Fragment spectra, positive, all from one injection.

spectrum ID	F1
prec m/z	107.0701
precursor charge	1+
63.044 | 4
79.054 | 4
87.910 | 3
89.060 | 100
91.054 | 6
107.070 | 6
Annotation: [M+H]+ of C4H10O3, probably Diethylene glycol, OCCOCCO. Class: Organooxygen compounds. RT 39.1 min.
Structure candidates for C4H10O3 [M+H]+, most likely first: 0.71 Diethylene glycol, OCCOCCO; 0.29 none of these
Peaks: 89.060 = C4H9O2+ loss of H2O; 107.070 = C4H11O3+ (precursor)

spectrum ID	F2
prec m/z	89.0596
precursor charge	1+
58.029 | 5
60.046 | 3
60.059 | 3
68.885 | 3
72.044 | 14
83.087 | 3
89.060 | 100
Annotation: Ion formula probably C4H9O2+. Another ion of the same compound would help confirm this. RT 39.1 min.

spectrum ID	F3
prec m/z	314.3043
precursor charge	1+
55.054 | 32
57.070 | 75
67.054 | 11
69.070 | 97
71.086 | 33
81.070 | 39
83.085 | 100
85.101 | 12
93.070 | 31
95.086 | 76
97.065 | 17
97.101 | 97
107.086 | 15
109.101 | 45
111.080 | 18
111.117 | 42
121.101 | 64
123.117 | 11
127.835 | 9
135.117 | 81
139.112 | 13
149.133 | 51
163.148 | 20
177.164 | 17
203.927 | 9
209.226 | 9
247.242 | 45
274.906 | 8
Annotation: Likely formula C19H36O2 ([M+NH4]+, ion C19H40NO2+). Class: Fatty Acyls. RT 39.1 min.
Peaks: 55.054 = C4H7+; 57.070 = C4H9+; 67.054 = C5H7+; 69.070 = C5H9+; 71.086 = C5H11+; 81.070 = C6H9+; 83.085 = C6H11+; 85.101 = C6H13+; 93.070 = C7H9+; 95.086 = C7H11+; 97.065 = C6H9O+; 97.101 = C7H13+; 107.086 = C8H11+; 109.101 = C8H13+; 111.080 = C7H11O+; 111.117 = C8H15+; 121.101 = C9H13+; 123.117 = C9H15+; 135.117 = C10H15+; 139.112 = C9H15O+; 149.133 = C11H17+; 163.148 = C12H19+; 209.226 = C15H29+; 247.242 = C18H31+ loss of CH9NO2

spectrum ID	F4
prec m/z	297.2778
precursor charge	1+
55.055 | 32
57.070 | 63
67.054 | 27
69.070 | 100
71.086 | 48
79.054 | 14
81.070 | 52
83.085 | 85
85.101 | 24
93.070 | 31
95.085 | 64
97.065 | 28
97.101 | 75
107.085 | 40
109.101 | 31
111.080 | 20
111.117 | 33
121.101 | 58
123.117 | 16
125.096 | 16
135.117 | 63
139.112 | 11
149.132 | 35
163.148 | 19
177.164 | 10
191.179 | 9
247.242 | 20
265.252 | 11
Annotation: Tentatively the lipid FA 18:1 methyl ester (C19H36O2, [M+H]+). RT 39.1 min.
Peaks: 55.055 = C4H7+; 57.070 = C4H9+; 67.054 = C5H7+; 69.070 = C5H9+; 71.086 = C5H11+; 79.054 = C6H7+; 81.070 = C6H9+; 83.085 = C6H11+; 85.101 = C6H13+; 93.070 = C7H9+; 95.085 = C7H11+; 97.065 = C6H9O+; 97.101 = C7H13+; 107.085 = C8H11+; 109.101 = C8H13+; 111.080 = C7H11O+; 111.117 = C8H15+; 121.101 = C9H13+; 123.117 = C9H15+; 125.096 = C8H13O+; 135.117 = C10H15+; 139.112 = C9H15O+; 149.132 = C11H17+; 163.148 = C12H19+; 247.242 = C18H31+ loss of CH6O2; 265.252 = C18H33O+ loss of CH4O

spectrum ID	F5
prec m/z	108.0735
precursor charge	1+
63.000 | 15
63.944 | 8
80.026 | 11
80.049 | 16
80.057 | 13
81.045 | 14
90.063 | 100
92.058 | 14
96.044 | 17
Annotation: The ion is C4H11O3+. The selected precursor is its M+1 isotope peak. RT 39.1 min.

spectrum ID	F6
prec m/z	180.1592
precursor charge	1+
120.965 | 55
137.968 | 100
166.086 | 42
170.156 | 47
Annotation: Reads as inorganic or metal-containing ion. A better scan would help confirm this. RT 39.1 min.

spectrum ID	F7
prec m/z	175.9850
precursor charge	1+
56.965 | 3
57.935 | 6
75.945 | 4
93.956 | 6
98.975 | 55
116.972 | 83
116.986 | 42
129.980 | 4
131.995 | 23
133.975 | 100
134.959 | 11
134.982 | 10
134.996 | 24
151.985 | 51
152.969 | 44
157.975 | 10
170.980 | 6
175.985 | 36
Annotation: Reads as inorganic or metal-containing ion. RT 39.2 min.

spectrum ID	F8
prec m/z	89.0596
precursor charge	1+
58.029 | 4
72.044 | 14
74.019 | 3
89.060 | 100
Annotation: Ion formula probably C4H9O2+. RT 39.2 min.

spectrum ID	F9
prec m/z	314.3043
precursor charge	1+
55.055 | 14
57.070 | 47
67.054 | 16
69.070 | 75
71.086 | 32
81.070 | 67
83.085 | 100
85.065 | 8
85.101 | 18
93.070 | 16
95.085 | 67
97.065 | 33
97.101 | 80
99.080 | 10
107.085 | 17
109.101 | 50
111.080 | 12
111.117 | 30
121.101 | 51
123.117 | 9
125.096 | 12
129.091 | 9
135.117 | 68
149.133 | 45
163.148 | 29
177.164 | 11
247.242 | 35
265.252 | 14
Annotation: Likely formula C19H36O2 ([M+NH4]+, ion C19H40NO2+). Class: Fatty Acyls. RT 39.2 min.
Peaks: 55.055 = C4H7+; 57.070 = C4H9+; 67.054 = C5H7+; 69.070 = C5H9+; 71.086 = C5H11+; 81.070 = C6H9+; 83.085 = C6H11+; 85.065 = C5H9O+; 85.101 = C6H13+; 93.070 = C7H9+; 95.085 = C7H11+; 97.065 = C6H9O+; 97.101 = C7H13+; 99.080 = C6H11O+; 107.085 = C8H11+; 109.101 = C8H13+; 111.080 = C7H11O+; 111.117 = C8H15+; 121.101 = C9H13+; 123.117 = C9H15+; 125.096 = C8H13O+; 129.091 = C7H13O2+; 135.117 = C10H15+; 149.133 = C11H17+; 163.148 = C12H19+; 247.242 = C18H31+ loss of CH9NO2; 265.252 = C18H33O+ loss of CH7NO

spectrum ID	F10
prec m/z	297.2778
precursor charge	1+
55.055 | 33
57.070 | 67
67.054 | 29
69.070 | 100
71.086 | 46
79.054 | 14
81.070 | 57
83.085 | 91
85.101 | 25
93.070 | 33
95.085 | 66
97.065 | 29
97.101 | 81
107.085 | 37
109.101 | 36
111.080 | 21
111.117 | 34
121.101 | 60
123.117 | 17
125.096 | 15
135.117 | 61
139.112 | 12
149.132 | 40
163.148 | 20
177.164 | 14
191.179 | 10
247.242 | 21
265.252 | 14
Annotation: Tentatively the lipid FA 18:1 methyl ester (C19H36O2, [M+H]+). RT 39.2 min.
Peaks: 55.055 = C4H7+; 57.070 = C4H9+; 67.054 = C5H7+; 69.070 = C5H9+; 71.086 = C5H11+; 79.054 = C6H7+; 81.070 = C6H9+; 83.085 = C6H11+; 85.101 = C6H13+; 93.070 = C7H9+; 95.085 = C7H11+; 97.065 = C6H9O+; 97.101 = C7H13+; 107.085 = C8H11+; 109.101 = C8H13+; 111.080 = C7H11O+; 111.117 = C8H15+; 121.101 = C9H13+; 123.117 = C9H15+; 125.096 = C8H13O+; 135.117 = C10H15+; 139.112 = C9H15O+; 149.132 = C11H17+; 163.148 = C12H19+; 247.242 = C18H31+ loss of CH6O2; 265.252 = C18H33O+ loss of CH4O

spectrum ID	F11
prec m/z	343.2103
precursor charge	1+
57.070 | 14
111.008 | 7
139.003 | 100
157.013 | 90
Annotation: [M+H]+ of C18H30O6; a weak lead is tributyl (Z)-prop-1-ene-1,2,3-tricarboxylate, CCCCOC(=O)C=C(CC(=O)OCCCC)C(=O)OCCCC or something close to it. Class: Carboxylic acids and derivatives. RT 39.2 min.
Peaks: 57.070 = C4H9+; 111.008 = C5H3O3+; 157.013 = C6H5O5+

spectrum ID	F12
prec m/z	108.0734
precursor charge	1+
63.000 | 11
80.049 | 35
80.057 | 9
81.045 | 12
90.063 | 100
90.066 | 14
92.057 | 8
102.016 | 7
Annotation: The ion is C4H11O3+. The selected precursor is its M+1 isotope peak. RT 39.3 min.

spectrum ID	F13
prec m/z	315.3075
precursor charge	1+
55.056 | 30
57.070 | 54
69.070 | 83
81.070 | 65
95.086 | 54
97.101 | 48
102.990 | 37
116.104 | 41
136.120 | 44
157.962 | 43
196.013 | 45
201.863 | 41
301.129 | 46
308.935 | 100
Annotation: The ion is C19H40NO2+. The selected precursor is its M+1 isotope peak. RT 39.3 min.

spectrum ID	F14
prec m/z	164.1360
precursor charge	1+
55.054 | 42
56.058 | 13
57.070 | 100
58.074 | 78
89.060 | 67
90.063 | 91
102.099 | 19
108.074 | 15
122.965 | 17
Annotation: Precursor loses C4H8 to 108.074. RT 39.3 min.

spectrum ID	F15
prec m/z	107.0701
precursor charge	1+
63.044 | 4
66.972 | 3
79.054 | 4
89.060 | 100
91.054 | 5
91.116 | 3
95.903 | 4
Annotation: [M+H]+ of C4H10O3, probably Diethylene glycol, OCCOCCO. Class: Organooxygen compounds. RT 39.3 min.
Structure candidates for C4H10O3 [M+H]+, most likely first: 0.71 Diethylene glycol, OCCOCCO; 0.29 none of these
Peaks: 63.044 = C2H7O2+ loss of C2H4O; 89.060 = C4H9O2+ loss of H2O

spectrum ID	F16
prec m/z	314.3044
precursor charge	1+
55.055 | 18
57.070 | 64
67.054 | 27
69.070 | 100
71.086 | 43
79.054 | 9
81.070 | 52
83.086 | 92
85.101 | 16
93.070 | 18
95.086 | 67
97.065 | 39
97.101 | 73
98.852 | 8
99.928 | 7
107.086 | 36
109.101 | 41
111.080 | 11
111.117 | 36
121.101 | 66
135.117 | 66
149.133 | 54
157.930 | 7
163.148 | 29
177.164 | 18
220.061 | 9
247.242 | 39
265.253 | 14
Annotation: Likely formula C19H36O2 ([M+NH4]+, ion C19H40NO2+). Class: Fatty Acyls. RT 39.4 min.
Peaks: 55.055 = C4H7+; 57.070 = C4H9+; 67.054 = C5H7+; 69.070 = C5H9+; 71.086 = C5H11+; 79.054 = C6H7+; 81.070 = C6H9+; 83.086 = C6H11+; 85.101 = C6H13+; 93.070 = C7H9+; 95.086 = C7H11+; 97.065 = C6H9O+; 97.101 = C7H13+; 107.086 = C8H11+; 109.101 = C8H13+; 111.080 = C7H11O+; 111.117 = C8H15+; 121.101 = C9H13+; 135.117 = C10H15+; 149.133 = C11H17+; 163.148 = C12H19+; 247.242 = C18H31+ loss of CH9NO2; 265.253 = C18H33O+ loss of CH7NO

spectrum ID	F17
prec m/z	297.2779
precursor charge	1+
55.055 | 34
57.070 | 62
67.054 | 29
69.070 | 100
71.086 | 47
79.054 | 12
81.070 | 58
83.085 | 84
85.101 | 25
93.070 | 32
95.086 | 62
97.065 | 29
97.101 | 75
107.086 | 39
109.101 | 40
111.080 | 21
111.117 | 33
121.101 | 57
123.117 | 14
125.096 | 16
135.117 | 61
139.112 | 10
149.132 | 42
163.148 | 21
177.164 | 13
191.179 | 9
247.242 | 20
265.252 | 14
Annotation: Tentatively the lipid FA 18:1 methyl ester (C19H36O2, [M+H]+). RT 39.4 min.
Peaks: 55.055 = C4H7+; 57.070 = C4H9+; 67.054 = C5H7+; 69.070 = C5H9+; 71.086 = C5H11+; 79.054 = C6H7+; 81.070 = C6H9+; 83.085 = C6H11+; 85.101 = C6H13+; 93.070 = C7H9+; 95.086 = C7H11+; 97.065 = C6H9O+; 97.101 = C7H13+; 107.086 = C8H11+; 109.101 = C8H13+; 111.080 = C7H11O+; 111.117 = C8H15+; 121.101 = C9H13+; 123.117 = C9H15+; 125.096 = C8H13O+; 135.117 = C10H15+; 139.112 = C9H15O+; 149.132 = C11H17+; 163.148 = C12H19+; 247.242 = C18H31+ loss of CH6O2; 265.252 = C18H33O+ loss of CH4O

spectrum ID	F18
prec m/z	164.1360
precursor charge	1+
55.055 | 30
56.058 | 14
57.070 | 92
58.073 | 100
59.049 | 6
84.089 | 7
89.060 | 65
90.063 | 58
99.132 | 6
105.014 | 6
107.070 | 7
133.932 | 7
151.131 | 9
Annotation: No annotation. RT 39.4 min.

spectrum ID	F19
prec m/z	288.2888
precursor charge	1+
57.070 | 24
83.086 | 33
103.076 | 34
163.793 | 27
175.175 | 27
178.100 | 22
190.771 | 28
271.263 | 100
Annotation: [M+NH4]+ of C17H34O2; a weak lead is FA 17:0, CCCCCCCCCCCCCCCCC(=O)O or something close to it. RT 39.4 min.
Structure candidates for C17H34O2 [M+NH4]+, most likely first: 0.55 FA 17:0, CCCCCCCCCCCCCCCCC(=O)O; 0.45 none of these
Peaks: 57.070 = C4H9+; 83.086 = C6H11+; 103.076 = C5H11O2+; 271.263 = C17H35O2+ loss of NH3

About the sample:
Source: Mus musculus
Acquired on: Thermo Exactive Plus Orbitrap
Genotype: wild type
Material: bone marrow-derived macrophages
Method: HILIC, positive mode
Treatment: cystine starvation plus LPS
Time: 9 h
Run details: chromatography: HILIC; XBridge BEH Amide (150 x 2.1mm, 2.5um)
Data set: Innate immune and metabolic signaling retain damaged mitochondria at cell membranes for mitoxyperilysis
